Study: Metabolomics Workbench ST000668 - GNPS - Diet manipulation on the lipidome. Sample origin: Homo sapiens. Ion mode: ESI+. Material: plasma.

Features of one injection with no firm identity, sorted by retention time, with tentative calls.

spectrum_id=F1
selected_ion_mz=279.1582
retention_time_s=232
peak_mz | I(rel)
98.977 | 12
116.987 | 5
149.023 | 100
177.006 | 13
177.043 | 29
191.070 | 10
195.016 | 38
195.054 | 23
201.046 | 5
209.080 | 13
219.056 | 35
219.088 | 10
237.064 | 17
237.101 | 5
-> Ion C16H23O4+, likely [M+H]+ of C16H22O4; structure open.

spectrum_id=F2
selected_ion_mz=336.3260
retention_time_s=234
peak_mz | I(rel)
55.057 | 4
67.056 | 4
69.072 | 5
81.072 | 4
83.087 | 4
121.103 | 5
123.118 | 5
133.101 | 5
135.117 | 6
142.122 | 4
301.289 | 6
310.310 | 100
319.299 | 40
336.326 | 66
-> Composition C22H42NO+; not identified further. A better scan would help confirm this. Confidence 0.91.
Annotated peaks: 336.326: C22H42NO+ (precursor) | 319.299: C22H39O+ (NH3 lost) | 310.310: C20H40NO+ (C2H2 lost) | 301.289: C22H37+ (H2O + NH3 lost) | 142.122: C8H16NO+ (C14H26 lost) | 135.117: C10H15+ | 133.101: C10H13+

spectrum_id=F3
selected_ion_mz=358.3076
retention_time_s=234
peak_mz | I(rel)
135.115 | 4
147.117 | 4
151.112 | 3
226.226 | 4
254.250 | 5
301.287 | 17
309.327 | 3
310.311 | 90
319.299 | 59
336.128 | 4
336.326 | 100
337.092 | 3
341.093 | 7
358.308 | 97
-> Best ion formula, uncertain: C22H41NNaO+. This ion alone may not settle the call. Confidence 0.87.
Annotated peaks: 358.308: C22H41NNaO+ (precursor) | 310.311: C20H40NO+ (C2HNa lost)

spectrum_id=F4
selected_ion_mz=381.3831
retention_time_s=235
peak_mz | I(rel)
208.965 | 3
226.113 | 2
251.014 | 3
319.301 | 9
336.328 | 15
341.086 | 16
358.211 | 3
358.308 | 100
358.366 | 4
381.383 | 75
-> Composition C24H49N2O+; not identified further. A better scan would help confirm this.

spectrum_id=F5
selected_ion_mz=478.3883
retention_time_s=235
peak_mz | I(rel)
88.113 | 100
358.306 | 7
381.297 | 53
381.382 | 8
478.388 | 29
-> Best ion formula, uncertain: C29H52NO4+. A better scan would help confirm this.

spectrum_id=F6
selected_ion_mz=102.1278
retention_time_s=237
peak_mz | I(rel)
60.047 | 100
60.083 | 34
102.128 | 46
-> Best ion formula, uncertain: C6H16N+. Some main peaks are unassigned, so the spectrum may be mixed.

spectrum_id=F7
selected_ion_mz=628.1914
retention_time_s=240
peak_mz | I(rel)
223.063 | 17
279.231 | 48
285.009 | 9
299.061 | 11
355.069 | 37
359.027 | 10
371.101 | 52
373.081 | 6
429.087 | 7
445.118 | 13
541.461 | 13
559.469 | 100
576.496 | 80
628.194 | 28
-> Reads as siloxane background ion. A better scan would help confirm this. Confidence 0.93.

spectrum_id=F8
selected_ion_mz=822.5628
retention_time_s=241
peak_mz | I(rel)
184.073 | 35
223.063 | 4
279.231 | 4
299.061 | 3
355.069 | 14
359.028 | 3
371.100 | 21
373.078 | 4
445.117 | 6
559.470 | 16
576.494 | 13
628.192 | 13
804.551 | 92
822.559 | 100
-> Probably PC 38:6;O, C46H80NO9P, as [M+H]+. A better scan would help confirm this. Confidence 0.82.
Annotated peaks: 822.559: C46H81NO9P+ (precursor) | 804.551: C46H79NO8P+ (H2O lost) | 559.470: C36H63O4+ | 184.073: C5H15NO4P+

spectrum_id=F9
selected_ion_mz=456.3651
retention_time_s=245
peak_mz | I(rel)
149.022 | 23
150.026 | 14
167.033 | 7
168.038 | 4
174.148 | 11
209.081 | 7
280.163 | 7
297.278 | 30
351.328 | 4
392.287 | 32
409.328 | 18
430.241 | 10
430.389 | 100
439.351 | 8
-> Best ion formula, uncertain: C26H50NO5+. A better scan would help confirm this. Some main peaks are unassigned, so the spectrum may be mixed.

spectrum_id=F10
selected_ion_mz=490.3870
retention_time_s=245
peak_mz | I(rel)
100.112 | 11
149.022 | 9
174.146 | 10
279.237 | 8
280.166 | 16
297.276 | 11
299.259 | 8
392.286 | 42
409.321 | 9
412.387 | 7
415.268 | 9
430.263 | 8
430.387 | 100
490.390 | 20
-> Best ion formula, uncertain: C30H52NO4+.

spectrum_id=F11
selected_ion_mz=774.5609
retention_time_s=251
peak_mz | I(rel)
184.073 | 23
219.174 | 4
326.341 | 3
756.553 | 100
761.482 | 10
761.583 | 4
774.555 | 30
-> Tentatively the lipid PC 34:2;O (C42H80NO9P, [M+H]+). Confidence 0.60.
Annotated peaks: 774.555: C42H81NO9P+ (precursor) | 756.553: C42H79NO8P+ (H2O lost) | 219.174: C15H23O+ | 184.073: C5H15NO4P+

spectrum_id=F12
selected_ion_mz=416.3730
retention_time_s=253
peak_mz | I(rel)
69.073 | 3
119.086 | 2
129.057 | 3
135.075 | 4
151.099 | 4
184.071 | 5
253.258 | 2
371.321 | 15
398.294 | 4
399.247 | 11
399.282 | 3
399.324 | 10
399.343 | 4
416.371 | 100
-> By mass alone: 119.086 C9H11+.

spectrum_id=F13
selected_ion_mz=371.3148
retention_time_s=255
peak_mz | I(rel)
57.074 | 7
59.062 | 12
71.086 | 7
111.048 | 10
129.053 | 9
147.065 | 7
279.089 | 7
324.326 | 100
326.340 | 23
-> Composition C22H43O4+; not identified further. A better scan would help confirm this. Some main peaks are unassigned, so the spectrum may be mixed.

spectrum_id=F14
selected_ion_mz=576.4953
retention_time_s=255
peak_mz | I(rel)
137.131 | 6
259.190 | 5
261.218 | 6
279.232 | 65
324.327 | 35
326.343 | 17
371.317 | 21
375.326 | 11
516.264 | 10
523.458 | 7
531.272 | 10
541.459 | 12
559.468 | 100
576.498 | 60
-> Composition C36H66NO4+; not identified further. Confidence 1.00.
Annotated peaks: 576.498: C36H66NO4+ (precursor) | 541.459: C36H61O3+ (H2O + NH3 lost) | 375.326: C25H43O2+ | 371.317: C22H43O4+ | 326.343: C21H44NO+ | 324.327: C21H42NO+ | 279.232: C18H31O2+ | 259.190: C14H27O4+

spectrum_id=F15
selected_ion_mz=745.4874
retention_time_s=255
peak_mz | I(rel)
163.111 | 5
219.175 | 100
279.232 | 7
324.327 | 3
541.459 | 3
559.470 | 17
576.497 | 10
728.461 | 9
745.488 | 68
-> [M+NH4]+ of C44H61N3O6; best candidate, uncertain: CC(C)(C)c1cc(Cn2c(=O)n(Cc3cc(C(C)(C)C)c(O)c(C(C)(C)C)c3)c(=O)n(Cc3cc(C(C)(C)C)c(O)c(C(C)(C)C)c3)c2=O)ccc1O. Class: Benzene and substituted derivatives. Confidence 0.64.
Ranked candidates for C44H61N3O6 [M+NH4]+: CC(C)(C)c1cc(Cn2c(=O)n(Cc3cc(C(C)(C)C)c(O)c(C(C)(C)C)c3)c(=O)n(Cc3cc(C(C)(C)C)c(O)c(C(C)(C)C)c3)c2=O)ccc1O: 0.64 | something else: 0.36
Annotated peaks: 745.488: C44H65N4O6+ (precursor) | 728.461: C44H62N3O6+ (NH3 lost) | 279.232: C18H31O2+ | 219.175: C15H23O+ | 163.111: C11H15O+
